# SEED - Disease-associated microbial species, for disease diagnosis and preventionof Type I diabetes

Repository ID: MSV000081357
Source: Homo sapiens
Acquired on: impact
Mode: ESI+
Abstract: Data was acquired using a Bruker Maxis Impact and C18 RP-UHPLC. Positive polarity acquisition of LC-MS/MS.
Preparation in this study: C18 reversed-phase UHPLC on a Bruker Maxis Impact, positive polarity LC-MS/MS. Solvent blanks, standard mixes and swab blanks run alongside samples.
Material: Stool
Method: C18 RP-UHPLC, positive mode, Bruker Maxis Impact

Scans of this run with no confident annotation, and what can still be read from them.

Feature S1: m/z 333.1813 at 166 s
high [> 30 %]	233.130 [C13H17N2O2+] / 333.182 [C16H26N2NaO4+ (precursor)]
mid [10–30 %]	133.077 [C8H9N2+] / 149.061 [C9H9O2+] / 235.110
low [≤ 10 %]	84.082 [C5H10N+] / 86.097 [C5H12N+] / 101.059 / 105.035 [C7H5O+] / 105.069 / 120.082 [C8H10N+] / 132.068 / 135.056 [C7H7N2O+] / 146.097 [C10H12N+] / 170.119 [C9H16NO2+] / 180.104 [C10H14NO2+] / 188.070 [C9H11NNaO2+] / 189.104 [C11H13N2O+] / 190.125 [C12H16NO+] / 199.111 / 217.105 / 234.132 / 236.121 / 275.141 / 315.182 / 317.151 [C15H22N2NaO4+ loss of CH4] / 331.137 / 331.173
Identity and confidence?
Ion formula probably C16H26N2NaO4+. Another ion of the same compound would help confirm this. Confidence 0.75.

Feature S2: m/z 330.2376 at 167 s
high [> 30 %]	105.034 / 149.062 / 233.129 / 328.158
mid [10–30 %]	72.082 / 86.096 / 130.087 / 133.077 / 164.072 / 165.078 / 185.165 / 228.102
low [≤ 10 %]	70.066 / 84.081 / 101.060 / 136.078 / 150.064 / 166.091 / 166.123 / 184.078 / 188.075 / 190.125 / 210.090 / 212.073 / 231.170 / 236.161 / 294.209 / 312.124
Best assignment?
Low-mass fragments fit 86.096 C5H12N+, 84.081 C5H10N+, 72.082 C4H10N+, 70.066 C4H8N+. No formula scored well. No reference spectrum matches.

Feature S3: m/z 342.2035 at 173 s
high [> 30 %]	105.034 [C7H5O+] / 112.112 [C7H14N+] / 116.072 [C5H10NO2+] / 142.123 [C8H16NO+] / 145.050 [C6H9O4+] / 186.149 [C10H20NO2+] / 199.145 [C10H19N2O2+] / 202.109 [C9H16NO4+] / 255.171 [C13H23N2O3+ loss of C3H5NO2]
mid [10–30 %]	84.082 [C5H10N+] / 86.097 [C5H12N+] / 101.062 / 123.118 [C9H15+] / 136.076 [C8H10NO+] / 138.092 [C8H12NO+] / 163.081 / 173.093 [C7H13N2O3+] / 196.111 / 201.106 / 224.130 [C12H18NO3+] / 249.162 [C14H21N2O2+ loss of C2H7NO3] / 312.215 / 323.143 / 323.196 / 324.213 / 340.184 / 340.219 / 342.201 [C16H28N3O5+ (precursor)]
What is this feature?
Ion formula probably C16H28N3O5+. The call may need more than this one scan. Confidence 0.54.

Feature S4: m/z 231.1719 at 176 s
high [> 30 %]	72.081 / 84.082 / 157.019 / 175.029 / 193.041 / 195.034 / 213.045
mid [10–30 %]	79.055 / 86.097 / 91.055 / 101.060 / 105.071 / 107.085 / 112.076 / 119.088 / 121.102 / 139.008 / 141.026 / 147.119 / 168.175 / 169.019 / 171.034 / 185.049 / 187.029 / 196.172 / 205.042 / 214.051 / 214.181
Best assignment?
Ion formula probably C11H23N2O3+. The call may need more than this one scan. Much of the strong signal is not assigned to this ion.

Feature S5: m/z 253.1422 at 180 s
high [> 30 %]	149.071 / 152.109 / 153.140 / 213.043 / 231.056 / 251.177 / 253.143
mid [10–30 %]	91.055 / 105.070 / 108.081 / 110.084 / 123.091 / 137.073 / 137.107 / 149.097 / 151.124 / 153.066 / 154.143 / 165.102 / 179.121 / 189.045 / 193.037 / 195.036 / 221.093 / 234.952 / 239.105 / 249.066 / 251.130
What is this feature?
Low-mass fragments fit 151.124 C9H15N2+, 108.081 C7H10N+, 105.070 C8H9+. No formula scored well. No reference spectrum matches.

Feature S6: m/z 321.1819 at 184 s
high [> 30 %]	164.072 [C9H10NO2+] / 204.140 [C13H18NO+] / 222.151 [C13H20NO2+ loss of C4H5NO2] / 223.146 [C12H19N2O2+ loss of C5H6O2] / 235.088 / 243.150 [C15H19N2O+ loss of C2H6O3] / 248.153 [C14H20N2O2+•] / 303.172 [C17H23N2O3+ loss of H2O] / 321.182 [C17H25N2O4+ (precursor)]
mid [10–30 %]	101.060 [C5H9O2+] / 124.077 [C7H10NO+] / 136.076 [C8H10NO+] / 166.088 [C9H12NO2+] / 176.145 [C12H18N+] / 180.103 [C10H14NO2+] / 182.083 [C9H12NO3+] / 205.142 / 215.119 [C13H15N2O+] / 217.074 [C12H11NO3+•] / 219.114 [C12H15N2O2+] / 230.142 [C11H20NO4+ loss of C6H5N] / 244.154 / 249.158 / 259.183 [C16H23N2O+ loss of CH2O3] / 274.133 [C15H18N2O3+•] / 285.162 [C17H21N2O2+ loss of 2 H2O] / 304.172 / 319.167
Annotation?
Ion formula probably C17H25N2O4+. This scan alone may not settle the call. Confidence 0.71.

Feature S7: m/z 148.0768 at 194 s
high [> 30 %]	103.055 [C8H7+ loss of CH3NO] / 106.065 [C7H8N+ loss of C2H2O] / 130.066 [C9H8N+ loss of H2O] / 148.077 [C9H10NO+ (precursor)]
mid [10–30 %]	91.055 [C7H7+ benzyl/tropylium] / 94.067 [C6H8N+ loss of C3H2O] / 105.044 / 107.070 / 118.066 [C8H8N+ loss of CH2O] / 120.082 [C8H10N+ loss of CO]
low [≤ 10 %]	77.040 [C6H5+ phenyl] / 79.055 [C6H7+ loss of C3H3NO] / 95.050 [C6H7O+ loss of C3H3N] / 104.058 / 105.071 / 117.058 / 128.051 / 131.070
Best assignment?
[M+H]+ of C9H9NO, probably O=C1CCc2ccccc2N1. Likely class: Quinolines and derivatives. Confidence 0.82.
Candidates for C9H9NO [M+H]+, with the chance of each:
  O=C1CCc2ccccc2N1: 82%
  other: 18%

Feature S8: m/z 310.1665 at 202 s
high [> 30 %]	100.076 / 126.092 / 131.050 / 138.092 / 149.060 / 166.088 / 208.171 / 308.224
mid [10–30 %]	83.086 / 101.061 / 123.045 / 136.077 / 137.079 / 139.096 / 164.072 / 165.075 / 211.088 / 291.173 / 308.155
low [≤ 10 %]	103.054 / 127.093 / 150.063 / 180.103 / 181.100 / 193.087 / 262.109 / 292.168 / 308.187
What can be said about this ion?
Formula candidates: C16H24NO5+ (score 0.78, explains 71%). If C16H24NO5+: main product ions: 262.109 C14H16NO4+, 208.171 C13H22NO+, 193.087 C11H13O3+, 180.103 C10H14NO2+, 166.088 C9H12NO2+, 164.072 C9H10NO2+, 149.060 C9H9O2+, 131.050 C9H7O+, 123.045 C7H7O2+, 103.054 C8H7+, 101.061 C5H9O2+, 83.086 C6H11+. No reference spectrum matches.
